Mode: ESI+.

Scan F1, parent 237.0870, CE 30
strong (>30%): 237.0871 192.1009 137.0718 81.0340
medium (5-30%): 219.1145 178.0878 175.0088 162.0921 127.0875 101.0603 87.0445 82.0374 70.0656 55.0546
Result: Fragments with one fitting formula: 137.0718 C7H9N2O+, 127.0875 C6H11N2O+, 101.0603 C5H9O2+, 87.0445 C4H7O2+, 81.0340 C5H5O+, 70.0656 C4H8N+, 55.0546 C4H7+. No confident formula. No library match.

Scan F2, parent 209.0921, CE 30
strong (>30%): 209.0933 [precursor] 191.0825 [C10H11N2O2+ (H2O lost)] 123.0924 [C7H11N2+ (C3H2O3 lost)] 109.0767 [C6H9N2+] 87.0445 [C4H7O2+]
medium (5-30%): 186.0626 181.0985 [C9H13N2O2+ (CO lost)] 163.0957 123.0640 122.0607 [C7H8NO+ (C3H5NO2 lost)] 114.0920 101.0603 [C5H9O2+] 70.0655 [C4H8N+] 55.0546 [C4H7+]
Result: Likely formula C10H12N2O3 ([M+H]+, ion C10H13N2O3+). (p = 0.88).

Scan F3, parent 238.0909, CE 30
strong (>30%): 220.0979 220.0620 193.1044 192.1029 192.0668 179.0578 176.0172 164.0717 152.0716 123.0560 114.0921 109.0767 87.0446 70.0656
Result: Fragments with one fitting formula: 152.0716 C8H10NO2+, 114.0921 C6H12NO+, 87.0446 C4H7O2+, 70.0656 C4H8N+. No confident formula. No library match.

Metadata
MS platform: Thermo Orbitrap Exploris 480
This injection: extract: 50% methanol, C18 solid phase extraction; clinical group: ME/CFS patient; material: feces; sample source: Fecal sample; chromatography: Reversed phase; CORTECS UPLC T3 (50 x 2.1mm, 1.6um)
Study: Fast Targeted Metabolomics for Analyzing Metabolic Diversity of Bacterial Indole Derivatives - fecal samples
